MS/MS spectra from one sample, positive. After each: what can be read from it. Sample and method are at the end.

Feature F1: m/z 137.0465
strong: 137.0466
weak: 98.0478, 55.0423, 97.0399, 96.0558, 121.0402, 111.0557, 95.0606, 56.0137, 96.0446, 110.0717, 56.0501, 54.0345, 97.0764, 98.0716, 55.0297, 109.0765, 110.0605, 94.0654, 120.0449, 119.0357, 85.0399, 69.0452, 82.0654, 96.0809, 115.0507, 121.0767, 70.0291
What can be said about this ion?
C5H5N4O+; most likely C5H4N4O as [M+H]+. No structure assigned. Elutes at 6.2 min.

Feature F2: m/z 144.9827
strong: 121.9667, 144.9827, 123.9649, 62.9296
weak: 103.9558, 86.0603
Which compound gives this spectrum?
Likely inorganic or metal-containing ion. Confidence 0.80. Elutes at 6.3 min.

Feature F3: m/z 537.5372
strong: 282.2797 [C18H36NO+], 281.2956 [C18H37N2+], 299.3062 [C18H39N2O+], 283.2831
weak: 537.5379 [C34H69N2O2+ precursor], 300.3095
What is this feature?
[M+H]+ of C34H68N2O2; a weak lead is N-[2-(hexadecanoylamino)ethyl]hexadecanamide, CCCCCCCCCCCCCCCC(=O)NCCNC(=O)CCCCCCCCCCCCCCC or something close to it. Confidence 0.68. Elutes at 6.0 min.
Ranked candidates for C34H68N2O2 [M+H]+: 0.68 N-[2-(hexadecanoylamino)ethyl]hexadecanamide, CCCCCCCCCCCCCCCC(=O)NCCNC(=O)CCCCCCCCCCCCCCC; 0.32 something else

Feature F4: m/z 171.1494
strong: 171.1496 [C9H19N2O+ precursor], 89.0711 [C3H9N2O+ (loss of C6H10)], 86.0966 [C5H12N+ (loss of C4H7NO)], 72.0448 [C3H6NO+ (loss of C6H13N)], 130.0505, 84.0446 [C4H6NO+ (loss of C5H13N)]
weak: 132.1025, 83.0858 [C6H11+ (loss of C3H8N2O)], 130.0617, 112.0761 [C6H10NO+ (loss of C3H9N)], 130.0866, 72.0812 [C4H10N+ (loss of C5H9NO)], 90.0744, 129.1027 [C6H13N2O+ (loss of C3H6)], 111.0920 [C6H11N2+ (loss of C3H8O)], 72.9375, 55.0547 [C4H7+], 70.0655 [C4H8N+], 114.0554, 84.0809 [C5H10N+ (loss of C4H9NO)], 114.0918 [C6H12NO+ (loss of C3H7N)]
Identity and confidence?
C9H19N2O+; most likely C9H18N2O as [M+H]+. No structure assigned. Confidence 0.89. Elutes at 6.1 min.
Ranked candidates for C9H18N2O [M+H]+: 0.45 3-Cyclohexyl-1,1-dimethylurea, CN(C)C(=O)NC1CCCCC1; 0.55 something else

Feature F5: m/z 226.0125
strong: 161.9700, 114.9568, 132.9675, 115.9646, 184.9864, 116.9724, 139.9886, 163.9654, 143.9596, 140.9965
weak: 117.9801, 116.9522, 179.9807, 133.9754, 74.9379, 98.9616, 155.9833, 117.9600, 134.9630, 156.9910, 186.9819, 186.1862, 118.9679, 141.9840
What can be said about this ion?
Likely inorganic or metal-containing ion. Confidence 0.80. Elutes at 6.1 min.

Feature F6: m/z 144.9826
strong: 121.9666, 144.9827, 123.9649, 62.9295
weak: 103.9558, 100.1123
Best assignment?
Likely inorganic or metal-containing ion. Confidence 0.80. Elutes at 6.0 min.

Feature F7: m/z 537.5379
strong: 282.2798 [C18H36NO+], 281.2957 [C18H37N2+], 299.3063 [C18H39N2O+], 283.2832
weak: 300.3097
Identity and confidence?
[M+H]+ of C34H68N2O2; a weak lead is N-[2-(hexadecanoylamino)ethyl]hexadecanamide, CCCCCCCCCCCCCCCC(=O)NCCNC(=O)CCCCCCCCCCCCCCC or something close to it. Confidence 0.68. Elutes at 6.2 min.
Ranked candidates for C34H68N2O2 [M+H]+: 0.68 N-[2-(hexadecanoylamino)ethyl]hexadecanamide, CCCCCCCCCCCCCCCC(=O)NCCNC(=O)CCCCCCCCCCCCCCC; 0.32 something else

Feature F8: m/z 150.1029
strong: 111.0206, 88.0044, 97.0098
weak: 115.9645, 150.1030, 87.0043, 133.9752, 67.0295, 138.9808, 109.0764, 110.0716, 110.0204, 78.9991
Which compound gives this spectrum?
Best ion formula, uncertain: C8H12N3+. The call may need more than this one scan. Much of the strong signal is not assigned to this ion. Elutes at 6.4 min.

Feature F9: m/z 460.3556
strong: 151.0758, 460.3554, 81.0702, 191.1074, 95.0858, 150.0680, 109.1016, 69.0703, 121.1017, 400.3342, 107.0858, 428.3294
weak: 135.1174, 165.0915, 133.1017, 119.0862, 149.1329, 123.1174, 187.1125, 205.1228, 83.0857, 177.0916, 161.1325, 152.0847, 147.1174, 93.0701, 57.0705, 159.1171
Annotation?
Losses from the precursor: CH4O to 428.3294, C2H4O2 to 400.3342. Tentative formulas, best first: C25H51NO4P+ (100% of fragment height). If right, neutral C25H50NO4P, [M+H]+. If C25H51NO4P+: assigned ions: 428.3294 C24H47NO3P+, 187.1125 C13H15O+, 161.1325 C12H17+, 159.1171 C12H15+, 149.1329 C11H17+, 147.1174 C11H15+, 133.1017 C10H13+, 123.1174 C9H15+, 119.0862 C9H11+, 109.1016 C8H13+, 107.0858 C8H11+, 95.0858 C7H11+, 93.0701 C7H9+, 83.0857 C6H11+, 81.0702 C6H9+, 69.0703 C5H9+, 57.0705 C4H9+. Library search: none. Elutes at 6.0 min.

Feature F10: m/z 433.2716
strong: 113.0002 [CH6O4P+], 169.0266 [C4H10O5P+], 121.1017, 95.0858 [C7H11+], 81.0702 [C6H9+], 187.0376 [C4H12O6P+]
weak: 135.1176, 109.1016 [C8H13+], 67.0547 [C5H7+], 107.0860 [C8H11+], 247.2425 [C18H31+], 93.0702 [C7H9+], 83.0859 [C6H11+], 149.1331 [C11H17+], 69.0703 [C5H9+], 119.0862 [C9H11+], 123.1174 [C9H15+], 79.0546 [C6H7+]
Annotation?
C22H42O6P+; most likely C22H41O6P as [M+H]+. No structure assigned. Confidence 0.86. Elutes at 6.1 min.
Ranked candidates: 0.26 CCCCCCCCC=CCCCCCCCC(=O)OCC1COP(=O)(OC)O1 as [M+H]+; 0.09 CCCCCC=CCC=CCCCCCCC=COCC(O)COP(=O)(O)OC as [M+H]+ (in silico); 0.03 CCCCCCCCC=CCCCCCCCC(=O)OCC(O)COP(=O)(O)OC as [M+H-H2O]+; 0.62 something else

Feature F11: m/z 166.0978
strong: 124.0875 [C6H10N3+ (loss of C2H2O)], 125.0828, 120.0813, 166.0980 [C8H12N3O+ precursor], 125.0906
weak: 126.0668 [C5H8N3O+ (loss of C3H4)], 149.0714 [C8H9N2O+ (loss of NH3)], 125.0716 [C6H9N2O+ (loss of C2H3N)], 150.0667 [C7H8N3O+ (loss of CH4)], 83.0607 [C4H7N2+ (loss of C4H5NO)]
Which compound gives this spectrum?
C8H12N3O+; most likely C8H11N3O as [M+H]+. No structure assigned. Confidence 0.87. Elutes at 6.4 min.
Ranked candidates for C8H11N3O [M+H]+: 0.09 N-(2,5-dimethylpyrimidin-4-yl)acetamide, CC(=O)Nc1nc(C)ncc1C (in silico); 0.04 CC(=O)Nc1cnc(C)nc1C (in silico); 0.04 CC(=O)Nc1nc(C)cnc1C (in silico); 0.83 something else

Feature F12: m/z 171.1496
strong: 171.1497 [C9H19N2O+ precursor], 89.0712 [C3H9N2O+ (loss of C6H10)], 86.0967 [C5H12N+ (loss of C4H7NO)], 72.0448 [C3H6NO+ (loss of C6H13N)], 130.0506, 84.0447 [C4H6NO+ (loss of C5H13N)], 83.0859 [C6H11+ (loss of C3H8N2O)], 132.1025
weak: 130.0616, 112.0761 [C6H10NO+ (loss of C3H9N)], 130.0868, 72.9376, 149.9410, 55.0548 [C4H7+], 70.0656 [C4H8N+], 154.0867, 109.1018 [C8H13+ (loss of CH6N2O)], 111.0921 [C6H11N2+ (loss of C3H8O)], 84.0812 [C5H10N+ (loss of C4H9NO)], 98.0604 [C5H8NO+ (loss of C4H11N)], 114.0553
Which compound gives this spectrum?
C9H19N2O+; most likely C9H18N2O as [M+H]+. No structure assigned. Confidence 0.89. Elutes at 6.2 min.
Ranked candidates for C9H18N2O [M+H]+: 0.45 3-Cyclohexyl-1,1-dimethylurea, CN(C)C(=O)NC1CCCCC1; 0.55 something else

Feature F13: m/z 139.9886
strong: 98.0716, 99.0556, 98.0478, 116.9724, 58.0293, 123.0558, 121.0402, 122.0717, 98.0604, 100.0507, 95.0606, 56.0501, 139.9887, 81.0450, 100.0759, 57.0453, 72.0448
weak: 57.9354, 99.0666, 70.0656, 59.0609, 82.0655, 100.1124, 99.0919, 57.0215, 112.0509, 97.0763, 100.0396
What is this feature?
No confident formula. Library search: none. Elutes at 6.3 min.

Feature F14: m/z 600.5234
strong: 95.0858 [C7H11+], 81.0702 [C6H9+], 279.2327 [C18H31O2+], 109.1016 [C8H13+], 121.1017, 83.0859 [C6H11+], 69.0704 [C5H9+], 261.2220 [C18H29O+], 135.1174, 67.0547 [C5H7+], 97.1015 [C7H13+], 123.1174 [C9H15+], 107.0859 [C8H11+], 149.1331 [C11H17+], 237.2216 [C16H29O+], 93.0702 [C7H9+], 297.2426 [C18H33O3+], 57.0705 [C4H9+], 161.1329 [C12H17+], 147.1177 [C11H15+], 280.2358, 243.2111 [C18H27+], 126.0666, 71.0860 [C5H11+]
weak: 55.0548 [C4H7+], 79.0546 [C6H7+], 59.0497 [C3H7O+], 131.0862 [C10H11+]
What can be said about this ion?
Best ion formula, uncertain: C35H70NO6+. The call may need more than this one scan. Confidence 0.61. Elutes at 6.2 min.

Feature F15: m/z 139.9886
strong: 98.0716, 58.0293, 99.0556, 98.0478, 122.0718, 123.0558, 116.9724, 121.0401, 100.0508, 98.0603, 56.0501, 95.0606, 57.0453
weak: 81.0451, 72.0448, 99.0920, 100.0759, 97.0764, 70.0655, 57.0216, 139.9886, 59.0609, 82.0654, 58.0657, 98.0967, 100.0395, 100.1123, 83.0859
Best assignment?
No confident formula. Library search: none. Elutes at 6.2 min.

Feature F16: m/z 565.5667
strong: 282.2796 [C18H36NO+], 310.3110 [C20H40NO+], 281.2955 [C18H37N2+], 309.3268 [C20H41N2+], 299.3060 [C18H39N2O+], 311.3142, 327.3374 [C20H43N2O+], 283.2829
weak: 565.5675 [C36H73N2O2+ precursor], 300.3098, 328.3409
What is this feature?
[M+H]+ of C36H72N2O2; probably N-[2-(hexadecanoylamino)ethyl]octadecanamide, CCCCCCCCCCCCCCCCCC(=O)NCCNC(=O)CCCCCCCCCCCCCCC or a near isomer. Confidence 0.73. Elutes at 6.0 min.
Ranked candidates for C36H72N2O2 [M+H]+: 0.73 N-[2-(hexadecanoylamino)ethyl]octadecanamide, CCCCCCCCCCCCCCCCCC(=O)NCCNC(=O)CCCCCCCCCCCCCCC; 0.27 something else

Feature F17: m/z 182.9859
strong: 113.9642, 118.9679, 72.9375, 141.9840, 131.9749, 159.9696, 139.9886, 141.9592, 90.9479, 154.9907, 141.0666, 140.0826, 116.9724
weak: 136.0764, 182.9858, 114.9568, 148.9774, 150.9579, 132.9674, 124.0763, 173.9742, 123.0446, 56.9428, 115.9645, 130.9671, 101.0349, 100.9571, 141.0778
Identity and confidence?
Likely inorganic or metal-containing ion. Confidence 0.80. Elutes at 6.1 min.

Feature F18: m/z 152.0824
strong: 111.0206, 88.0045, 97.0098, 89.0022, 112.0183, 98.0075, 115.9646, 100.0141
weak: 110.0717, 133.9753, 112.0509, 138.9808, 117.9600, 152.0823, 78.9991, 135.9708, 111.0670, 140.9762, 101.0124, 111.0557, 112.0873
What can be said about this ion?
Best ion formula, uncertain: C7H10N3O+. This scan alone may not settle the call. Much of the strong signal is not assigned to this ion. Elutes at 6.3 min.

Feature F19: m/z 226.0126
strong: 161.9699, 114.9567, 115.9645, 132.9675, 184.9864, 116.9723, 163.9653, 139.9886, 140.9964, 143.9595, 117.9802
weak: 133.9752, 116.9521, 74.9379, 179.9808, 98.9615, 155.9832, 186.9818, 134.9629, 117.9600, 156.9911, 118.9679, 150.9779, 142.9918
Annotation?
Likely inorganic or metal-containing ion. Confidence 0.80. Elutes at 6.3 min.

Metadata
Organism or sample type: Mus musculus
Instrument: Q-Exactive
Sample: material: feces
Project: assorted dataset
Accession: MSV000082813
